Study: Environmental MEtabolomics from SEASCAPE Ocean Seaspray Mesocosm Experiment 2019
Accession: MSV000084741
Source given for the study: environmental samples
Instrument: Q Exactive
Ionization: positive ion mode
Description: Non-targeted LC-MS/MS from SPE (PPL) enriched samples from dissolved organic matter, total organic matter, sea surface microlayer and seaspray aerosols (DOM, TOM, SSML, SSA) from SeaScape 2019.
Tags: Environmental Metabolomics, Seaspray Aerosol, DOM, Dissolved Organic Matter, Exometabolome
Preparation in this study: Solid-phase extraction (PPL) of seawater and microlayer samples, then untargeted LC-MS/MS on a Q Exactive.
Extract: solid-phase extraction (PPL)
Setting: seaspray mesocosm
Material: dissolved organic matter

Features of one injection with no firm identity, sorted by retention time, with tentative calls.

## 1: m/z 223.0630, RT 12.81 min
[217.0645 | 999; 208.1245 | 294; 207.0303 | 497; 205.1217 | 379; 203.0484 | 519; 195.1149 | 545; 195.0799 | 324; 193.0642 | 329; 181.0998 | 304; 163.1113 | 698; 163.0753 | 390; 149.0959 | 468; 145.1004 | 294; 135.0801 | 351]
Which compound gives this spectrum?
Small ions: 135.0801 C9H11O+.

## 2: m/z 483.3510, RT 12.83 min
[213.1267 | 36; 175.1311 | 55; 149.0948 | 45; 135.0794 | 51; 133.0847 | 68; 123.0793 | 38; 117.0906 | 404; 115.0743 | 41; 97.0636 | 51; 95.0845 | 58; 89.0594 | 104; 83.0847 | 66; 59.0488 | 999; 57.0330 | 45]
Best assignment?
Tentatively PPG (8), CC(O)COC(C)COC(C)COC(C)COC(C)COC(C)COC(C)COC(C)CO or a related isomer (C24H50O9, [M+H]+). Class: Organooxygen compounds.
Assigned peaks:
- 149.0948: C10H13O+
- 135.0794: C9H11O+
- 133.0847: C6H13O3+
- 117.0906: C6H13O2+
- 115.0743: C6H11O2+
- 97.0636: C6H9O+
- 95.0845: C7H11+
- 89.0594: C4H9O2+
- 83.0847: C6H11+
- 59.0488: C3H7O+
- 57.0330: C3H5O+
Possible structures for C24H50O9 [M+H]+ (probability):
- 43% PPG (8), CC(O)COC(C)COC(C)COC(C)COC(C)COC(C)COC(C)COC(C)CO
- 5% CC(O)COC(C)COC(C)COC(C)COCC(C)OCC(C)OCC(C)OCC(C)O
- 4% OCCCOCCCOCCCOCCCOCCCOCCCOCCCOCCCO
- 3% CC(O)COCC(C)OC(C)(C)OC(C)COCC(C)OC(C)(C)OC(C)COCC(C)O
- 45% something else

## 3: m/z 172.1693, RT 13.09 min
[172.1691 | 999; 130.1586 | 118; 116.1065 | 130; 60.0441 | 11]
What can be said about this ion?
[M+H]+ of C10H21NO, probably N,N-Dibutylacetamide, CCCCN(CCCC)C(C)=O.
Assigned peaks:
- 172.1691: precursor
- 130.1586: C8H20N+ (loss of C2H2O)
- 116.1065: C6H14NO+ (piece *N(CCCC)C(C)=O)
- 60.0441: C2H6NO+ (loss of C8H16)
Possible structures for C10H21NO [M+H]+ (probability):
- 71% N,N-Dibutylacetamide, CCCCN(CCCC)C(C)=O
- 29% something else

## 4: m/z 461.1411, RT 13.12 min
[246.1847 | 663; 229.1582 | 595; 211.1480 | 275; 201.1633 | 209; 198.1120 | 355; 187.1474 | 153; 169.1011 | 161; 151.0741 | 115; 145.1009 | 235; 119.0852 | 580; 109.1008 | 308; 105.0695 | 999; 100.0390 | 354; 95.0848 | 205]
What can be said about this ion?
Ion formula probably C21H26NaO10+. A better scan would help confirm this.
Assigned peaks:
- 229.1582: C16H21O+
- 211.1480: C16H19+
- 201.1633: C15H21+
- 187.1474: C14H19+
- 169.1011: C13H13+
- 151.0741: C9H11O2+
- 145.1009: C11H13+
- 119.0852: C9H11+
- 109.1008: C8H13+
- 105.0695: C8H9+
- 95.0848: C7H11+

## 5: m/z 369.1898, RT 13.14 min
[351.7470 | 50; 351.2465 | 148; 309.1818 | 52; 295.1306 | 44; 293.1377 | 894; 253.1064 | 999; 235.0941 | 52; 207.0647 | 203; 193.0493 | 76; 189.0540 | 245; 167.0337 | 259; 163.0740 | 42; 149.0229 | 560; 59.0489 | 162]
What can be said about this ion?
C19H29O7+; most likely C19H28O7 as [M+H]+. No structure assigned.
Assigned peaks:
- 293.1377: C16H21O5+ (loss of C3H8O2)
- 253.1064: C13H17O5+ (loss of C6H12O2)
- 207.0647: C11H11O4+ (loss of C8H18O3)
- 193.0493: C10H9O4+ (loss of C9H20O3)
- 189.0540: C11H9O3+ (loss of C8H20O4)
- 167.0337: C8H7O4+
- 163.0740: C10H11O2+
- 149.0229: C8H5O3+
- 59.0489: C3H7O+

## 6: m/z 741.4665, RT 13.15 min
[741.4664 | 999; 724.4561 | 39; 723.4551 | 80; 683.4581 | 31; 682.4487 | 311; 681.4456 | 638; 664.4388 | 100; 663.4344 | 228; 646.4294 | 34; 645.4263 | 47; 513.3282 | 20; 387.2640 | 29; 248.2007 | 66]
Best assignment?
Neutral losses: H2O to 723.4551, C2H4O2 to 681.4456.

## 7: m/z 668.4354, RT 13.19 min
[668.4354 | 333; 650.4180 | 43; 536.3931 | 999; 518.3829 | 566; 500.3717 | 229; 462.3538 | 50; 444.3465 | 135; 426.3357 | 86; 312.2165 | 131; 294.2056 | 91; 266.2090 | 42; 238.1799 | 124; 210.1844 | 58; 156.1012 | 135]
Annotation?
Ion formula probably C36H62NO10+. A better scan would help confirm this.
Assigned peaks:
- 668.4354: precursor
- 536.3931: C31H54NO6+ (loss of C5H8O4)
- 518.3829: C31H52NO5+ (loss of C5H10O5)
- 500.3717: C31H50NO4+ (loss of C5H12O6)
- 444.3465: C28H46NO3+
- 426.3357: C28H44NO2+
- 312.2165: C17H30NO4+
- 294.2056: C17H28NO3+
- 238.1799: C14H24NO2+
- 210.1844: C13H24NO+
- 156.1012: C8H14NO2+

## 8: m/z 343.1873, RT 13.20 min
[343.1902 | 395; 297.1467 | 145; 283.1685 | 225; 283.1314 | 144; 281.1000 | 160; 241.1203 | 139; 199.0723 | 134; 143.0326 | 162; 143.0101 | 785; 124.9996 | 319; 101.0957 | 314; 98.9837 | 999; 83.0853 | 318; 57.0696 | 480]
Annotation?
C14H32O7P+; most likely C14H31O7P as [M+H]+. No structure assigned.
Assigned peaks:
- 343.1902: precursor
- 241.1203: C9H22O5P+ (loss of C5H10O2)
- 199.0723: C6H16O5P+ (loss of C8H16O2)
- 143.0326: C6H7O4+
- 143.0101: C2H8O5P+
- 124.9996: C2H6O4P+
- 101.0957: C6H13O+
- 98.9837: H4O4P+
- 83.0853: C6H11+
- 57.0696: C4H9+
Possible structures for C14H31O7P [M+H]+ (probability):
- 30% bis(2-butoxyethyl) 2-hydroxyethyl phosphate, CCCCOCCOP(=O)(OCCO)OCCOCCCC
- 11% CCCCOCCOCCOP(=O)(O)OCCOCCCC (in silico)
- 59% something else

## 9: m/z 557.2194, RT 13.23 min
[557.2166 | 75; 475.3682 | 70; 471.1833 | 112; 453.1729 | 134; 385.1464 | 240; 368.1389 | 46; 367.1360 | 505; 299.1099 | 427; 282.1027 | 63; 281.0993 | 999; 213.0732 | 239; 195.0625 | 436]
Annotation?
[M+Na]+ of C24H38O13, probably CC(O)CC(=O)OC(C)CC(=O)OC(C)CC(=O)OC(C)CC(=O)OC(C)CC(=O)OC(C)CC(=O)O.
Assigned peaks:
- 557.2166: precursor
- 471.1833: C20H32NaO11+ (loss of C4H6O2)
- 453.1729: C20H30NaO10+ (loss of C4H8O3)
- 385.1464: C16H26NaO9+ (loss of C8H12O4)
- 367.1360: C16H24NaO8+ (loss of C8H14O5)
- 299.1099: C12H20NaO7+
- 281.0993: C12H18NaO6+
- 213.0732: C8H14NaO5+
- 195.0625: C8H12NaO4+
Possible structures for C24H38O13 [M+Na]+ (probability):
- 79% CC(O)CC(=O)OC(C)CC(=O)OC(C)CC(=O)OC(C)CC(=O)OC(C)CC(=O)OC(C)CC(=O)O
- 21% something else

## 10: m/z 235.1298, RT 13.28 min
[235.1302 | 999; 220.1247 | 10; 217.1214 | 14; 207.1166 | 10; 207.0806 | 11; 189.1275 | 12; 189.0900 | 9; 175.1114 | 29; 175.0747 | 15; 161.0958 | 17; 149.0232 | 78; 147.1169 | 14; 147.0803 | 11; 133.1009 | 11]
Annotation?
Ion formula probably C12H20NaO3+. The call may need more than this one scan.

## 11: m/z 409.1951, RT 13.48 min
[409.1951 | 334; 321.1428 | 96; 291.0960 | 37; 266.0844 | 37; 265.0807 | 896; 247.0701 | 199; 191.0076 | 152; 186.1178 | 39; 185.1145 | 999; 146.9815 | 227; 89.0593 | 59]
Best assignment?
Tentatively bis[2-(2-butoxyethoxy)ethyl] hydrogen phosphate, CCCCOCCOCCOP(=O)(O)OCCOCCOCCCC (C16H35O8P, [M+Na]+).
Assigned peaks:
- 409.1951: precursor
- 321.1428: C12H27NaO6P+ (loss of C4H8O2)
- 265.0807: C8H19NaO6P+ (loss of C8H16O2)
- 247.0701: C8H17NaO5P+ (loss of C8H18O3)
- 191.0076: C4H9NaO5P+
- 185.1145: C8H18NaO3+
- 146.9815: C2H5NaO4P+
- 89.0593: C4H9O2+
Possible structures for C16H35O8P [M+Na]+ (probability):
- 69% bis[2-(2-butoxyethoxy)ethyl] hydrogen phosphate, CCCCOCCOCCOP(=O)(O)OCCOCCOCCCC
- 31% something else

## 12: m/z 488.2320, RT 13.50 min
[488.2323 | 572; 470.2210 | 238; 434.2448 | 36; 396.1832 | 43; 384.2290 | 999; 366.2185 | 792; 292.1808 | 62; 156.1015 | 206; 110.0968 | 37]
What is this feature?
Neutral losses: H2O to 470.2210. Small ions: 156.1015 C8H14NO2+.

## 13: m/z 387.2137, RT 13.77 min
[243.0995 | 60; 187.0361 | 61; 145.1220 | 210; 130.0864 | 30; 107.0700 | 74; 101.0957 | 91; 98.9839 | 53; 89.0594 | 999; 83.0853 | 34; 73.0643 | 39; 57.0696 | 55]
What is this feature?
Tentatively bis[2-(2-butoxyethoxy)ethyl] hydrogen phosphate, CCCCOCCOCCOP(=O)(O)OCCOCCOCCCC (C16H35O8P, [M+H]+). Class: Organic phosphoric acids and derivatives.
Assigned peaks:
- 243.0995: C8H20O6P+ (loss of C8H16O2)
- 187.0361: C4H12O6P+
- 145.1220: C8H17O2+
- 107.0700: C4H11O3+
- 101.0957: C6H13O+
- 98.9839: H4O4P+
- 89.0594: C4H9O2+
- 57.0696: C4H9+
Possible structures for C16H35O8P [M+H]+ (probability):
- 67% bis[2-(2-butoxyethoxy)ethyl] hydrogen phosphate, CCCCOCCOCCOP(=O)(O)OCCOCCOCCCC
- 33% something else

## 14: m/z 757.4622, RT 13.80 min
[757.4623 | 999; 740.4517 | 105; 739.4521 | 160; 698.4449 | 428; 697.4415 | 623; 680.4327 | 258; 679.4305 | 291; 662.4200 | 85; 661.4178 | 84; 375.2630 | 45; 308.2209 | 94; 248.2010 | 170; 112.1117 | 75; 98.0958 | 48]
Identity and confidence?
Ion formula probably C42H65N2O10+. A better scan would help confirm this.
Assigned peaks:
- 757.4623: precursor
- 739.4521: C42H63N2O9+ (loss of H2O)
- 697.4415: C40H61N2O8+ (loss of C2H4O2)
- 679.4305: C40H59N2O7+ (loss of C2H6O3)
- 661.4178: C40H57N2O6+ (loss of C2H8O4)
- 375.2630: C22H35N2O3+
- 308.2209: C18H30NO3+
- 248.2010: C16H26NO+
- 112.1117: C7H14N+
- 98.0958: C6H12N+

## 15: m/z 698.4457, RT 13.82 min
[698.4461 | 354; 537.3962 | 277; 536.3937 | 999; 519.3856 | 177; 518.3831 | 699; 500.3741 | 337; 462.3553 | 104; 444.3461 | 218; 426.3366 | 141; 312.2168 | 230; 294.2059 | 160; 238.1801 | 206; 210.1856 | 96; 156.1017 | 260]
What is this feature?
Neutral losses: C6H10O5 to 536.3937, C6H12O6 to 518.3831. Small ions: 156.1017 C8H14NO2+.

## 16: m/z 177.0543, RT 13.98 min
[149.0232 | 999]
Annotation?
Tentatively Monoethyl phthalate, CCOC(=O)c1ccccc1C(=O)O (C10H10O4, [M+H-H2O]+).
Assigned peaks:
- 149.0232: C8H5O3+ (loss of C2H4)
Possible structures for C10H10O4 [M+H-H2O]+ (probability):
- 63% Monoethyl phthalate, CCOC(=O)c1ccccc1C(=O)O
- 37% something else

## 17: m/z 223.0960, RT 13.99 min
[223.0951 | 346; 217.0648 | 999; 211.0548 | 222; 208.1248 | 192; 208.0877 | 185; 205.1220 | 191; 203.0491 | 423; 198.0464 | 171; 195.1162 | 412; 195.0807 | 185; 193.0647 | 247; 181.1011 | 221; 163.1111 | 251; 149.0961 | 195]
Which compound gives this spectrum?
Composition C12H15O4+; not identified further. A better scan would help confirm this.

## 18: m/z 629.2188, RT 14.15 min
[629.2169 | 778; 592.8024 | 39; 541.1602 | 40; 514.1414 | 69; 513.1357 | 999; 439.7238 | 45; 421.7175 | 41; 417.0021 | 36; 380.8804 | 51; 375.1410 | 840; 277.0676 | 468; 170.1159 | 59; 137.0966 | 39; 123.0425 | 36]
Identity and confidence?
Ion formula probably C30H38NaO13+.
Assigned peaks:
- 629.2169: precursor
- 513.1357: C24H26NaO11+ (loss of C6H12O2)
- 375.1410: C18H24NaO7+
- 277.0676: C12H14NaO6+

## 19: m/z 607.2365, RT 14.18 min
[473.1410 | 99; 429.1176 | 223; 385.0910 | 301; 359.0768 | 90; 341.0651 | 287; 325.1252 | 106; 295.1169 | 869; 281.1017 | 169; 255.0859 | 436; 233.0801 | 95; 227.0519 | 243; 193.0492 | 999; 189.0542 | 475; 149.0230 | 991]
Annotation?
Ion formula probably C28H40NaO13+. A better scan would help confirm this.
Assigned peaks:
- 473.1410: C22H26NaO10+ (loss of C6H14O3)
- 325.1252: C14H22NaO7+
- 295.1169: C15H19O6+
- 281.1017: C14H17O6+
- 255.0859: C12H15O6+
- 233.0801: C13H13O4+
- 227.0519: C8H12NaO6+
- 193.0492: C10H9O4+
- 189.0542: C11H9O3+
- 149.0230: C8H5O3+

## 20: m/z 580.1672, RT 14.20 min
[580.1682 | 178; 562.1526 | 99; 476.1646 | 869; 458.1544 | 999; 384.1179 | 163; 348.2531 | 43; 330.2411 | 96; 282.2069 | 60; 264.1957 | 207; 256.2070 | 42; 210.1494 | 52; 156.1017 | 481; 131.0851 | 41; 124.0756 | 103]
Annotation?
Small ions: 156.1017 C8H14NO2+, 124.0756 C7H10NO+.

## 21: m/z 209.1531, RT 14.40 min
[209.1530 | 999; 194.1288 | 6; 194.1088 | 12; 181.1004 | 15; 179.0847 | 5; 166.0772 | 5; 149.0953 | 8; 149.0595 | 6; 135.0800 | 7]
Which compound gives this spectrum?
Composition C13H21O2+; not identified further. A better scan would help confirm this.

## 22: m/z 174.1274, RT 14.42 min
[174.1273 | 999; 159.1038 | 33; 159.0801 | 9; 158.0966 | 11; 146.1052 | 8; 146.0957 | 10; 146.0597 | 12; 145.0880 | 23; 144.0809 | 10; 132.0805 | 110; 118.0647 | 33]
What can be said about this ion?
[M+H]+ of C12H15N, probably 2,2,4-Trimethyl-1,2-dihydroquinoline, CC1=CC(C)(C)Nc2ccccc21.
Assigned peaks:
- 174.1273: precursor
- 159.1038: C11H13N+•
- 158.0966: C11H12N+ (loss of CH4)
- 146.0957: C10H12N+ (loss of C2H4)
- 145.0880: C10H11N+•
- 144.0809: C10H10N+ (loss of C2H6)
- 132.0805: C9H10N+ (loss of C3H6)
- 118.0647: C8H8N+ (loss of C4H8)
Possible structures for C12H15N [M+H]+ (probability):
- 85% 2,2,4-Trimethyl-1,2-dihydroquinoline, CC1=CC(C)(C)Nc2ccccc21
- 15% something else

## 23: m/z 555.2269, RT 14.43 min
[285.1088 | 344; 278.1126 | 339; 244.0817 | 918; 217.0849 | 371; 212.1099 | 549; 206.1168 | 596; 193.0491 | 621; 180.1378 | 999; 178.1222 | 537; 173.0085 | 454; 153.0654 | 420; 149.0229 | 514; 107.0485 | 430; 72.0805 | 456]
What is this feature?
Ion formula probably C25H39N4O6S2+.
Assigned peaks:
- 285.1088: C13H21N2OS2+
- 278.1126: C13H16N3O4+
- 217.0849: C13H13O3+
- 212.1099: C11H18NOS+
- 206.1168: C12H16NO2+
- 193.0491: C10H9O4+
- 180.1378: C11H18NO+
- 178.1222: C11H16NO+
- 153.0654: C7H9N2O2+
- 149.0229: C8H5O3+
- 107.0485: C7H7O+
- 72.0805: C4H10N+
Possible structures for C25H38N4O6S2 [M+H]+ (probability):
- 8% CC=C1NC(=O)C2CCSSCCC=CC(CC(=O)NC(C(C)C)C(=O)N2)OC(=O)C(C(C)C)NC1=O
- 4% CC=C1NC(=O)C2CSSCCC=CC(CC(=O)NC(C(C)C)C(=O)N2)OC(=O)C(C(C)CC)NC1=O (in silico)
- 88% something else

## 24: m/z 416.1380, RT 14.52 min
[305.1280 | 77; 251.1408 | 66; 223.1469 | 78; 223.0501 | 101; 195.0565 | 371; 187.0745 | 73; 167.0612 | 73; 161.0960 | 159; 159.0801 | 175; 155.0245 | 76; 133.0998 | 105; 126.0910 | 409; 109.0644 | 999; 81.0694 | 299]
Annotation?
Ion formula probably C20H28Cl2NO4+.
Assigned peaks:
- 251.1408: C12H24ClO3+ (loss of C8H4ClNO)
- 223.1469: C17H19+ (loss of C3H9Cl2NO4)
- 195.0565: C11H12ClO+
- 187.0745: C12H11O2+
- 167.0612: C10H12Cl+
- 161.0960: C11H13O+
- 159.0801: C11H11O+
- 155.0245: C8H8ClO+
- 126.0910: C7H12NO+
- 109.0644: C7H9O+
- 81.0694: C6H9+

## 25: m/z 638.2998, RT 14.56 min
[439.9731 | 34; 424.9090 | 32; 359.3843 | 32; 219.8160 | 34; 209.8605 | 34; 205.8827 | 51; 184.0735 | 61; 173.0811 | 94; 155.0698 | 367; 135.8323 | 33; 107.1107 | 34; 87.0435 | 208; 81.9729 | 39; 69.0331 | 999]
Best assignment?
[M+NH4]+ of C28H44O15, probably CC(O)CC(=O)OC(C)CC(=O)OC(C)CC(=O)OC(C)CC(=O)OC(C)CC(=O)OC(C)CC(=O)OC(C)CC(=O)O. This ion alone may not settle the call.
Assigned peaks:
- 173.0811: C8H13O4+
- 155.0698: C8H11O3+
- 87.0435: C4H7O2+
- 69.0331: C4H5O+

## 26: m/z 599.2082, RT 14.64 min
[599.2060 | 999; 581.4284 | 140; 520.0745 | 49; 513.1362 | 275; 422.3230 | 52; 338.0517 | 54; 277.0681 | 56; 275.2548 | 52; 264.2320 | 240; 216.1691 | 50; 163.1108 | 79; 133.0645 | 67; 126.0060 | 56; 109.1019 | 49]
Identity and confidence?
Composition C29H36NaO12+; not identified further. A better scan would help confirm this.

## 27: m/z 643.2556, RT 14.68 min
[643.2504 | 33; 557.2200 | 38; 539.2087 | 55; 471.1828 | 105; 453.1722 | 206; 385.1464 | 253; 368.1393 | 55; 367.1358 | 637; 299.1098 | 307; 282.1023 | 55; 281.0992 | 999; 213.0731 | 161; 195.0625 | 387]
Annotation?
[M+Na]+ of C28H44O15, probably CC(O)CC(=O)OC(C)CC(=O)OC(C)CC(=O)OC(C)CC(=O)OC(C)CC(=O)OC(C)CC(=O)OC(C)CC(=O)O.
Assigned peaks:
- 643.2504: precursor
- 539.2087: C24H36NaO12+ (loss of C4H8O3)
- 471.1828: C20H32NaO11+ (loss of C8H12O4)
- 453.1722: C20H30NaO10+ (loss of C8H14O5)
- 385.1464: C16H26NaO9+
- 367.1358: C16H24NaO8+
- 299.1098: C12H20NaO7+
- 281.0992: C12H18NaO6+
- 213.0731: C8H14NaO5+
- 195.0625: C8H12NaO4+
Possible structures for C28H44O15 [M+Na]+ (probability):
- 80% CC(O)CC(=O)OC(C)CC(=O)OC(C)CC(=O)OC(C)CC(=O)OC(C)CC(=O)OC(C)CC(=O)OC(C)CC(=O)O
- 20% something else

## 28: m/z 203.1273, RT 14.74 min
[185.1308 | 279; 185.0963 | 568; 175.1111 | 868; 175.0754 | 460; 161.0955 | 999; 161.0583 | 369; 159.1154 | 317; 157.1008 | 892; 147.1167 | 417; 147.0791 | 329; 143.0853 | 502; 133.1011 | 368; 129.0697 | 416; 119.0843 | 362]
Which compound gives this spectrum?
Ion formula probably C10H19O4+. Possibly formed in the source.

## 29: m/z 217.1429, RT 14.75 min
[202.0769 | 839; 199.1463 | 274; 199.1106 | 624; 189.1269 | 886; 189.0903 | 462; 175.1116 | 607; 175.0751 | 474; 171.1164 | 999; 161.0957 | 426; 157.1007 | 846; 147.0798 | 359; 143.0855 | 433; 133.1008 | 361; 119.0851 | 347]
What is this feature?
Ion formula probably C11H21O4+. A better scan would help confirm this.
